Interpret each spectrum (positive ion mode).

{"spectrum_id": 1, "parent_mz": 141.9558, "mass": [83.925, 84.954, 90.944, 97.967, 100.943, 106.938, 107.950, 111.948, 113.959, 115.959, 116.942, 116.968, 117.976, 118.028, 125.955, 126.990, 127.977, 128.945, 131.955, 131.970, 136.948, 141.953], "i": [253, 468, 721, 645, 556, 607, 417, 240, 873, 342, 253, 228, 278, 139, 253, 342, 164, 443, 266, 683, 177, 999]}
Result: Reads as inorganic or metal-containing ion. A better scan would help confirm this. It comes off at 886 s.

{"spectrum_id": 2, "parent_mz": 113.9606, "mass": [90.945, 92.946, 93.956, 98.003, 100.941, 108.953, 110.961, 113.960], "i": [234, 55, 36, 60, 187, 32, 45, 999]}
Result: Reads as inorganic or metal-containing ion. It comes off at 885 s.

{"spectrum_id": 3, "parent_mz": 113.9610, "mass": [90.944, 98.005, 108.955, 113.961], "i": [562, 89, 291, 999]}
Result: Reads as inorganic or metal-containing ion. It comes off at 886 s.

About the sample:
Source: Citrus sinensis
Acquired on: maXis 4G
Study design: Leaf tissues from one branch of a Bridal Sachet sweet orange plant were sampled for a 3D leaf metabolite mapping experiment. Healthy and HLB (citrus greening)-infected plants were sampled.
Run details: material: leaf; extract: ethanol (100%)
Title: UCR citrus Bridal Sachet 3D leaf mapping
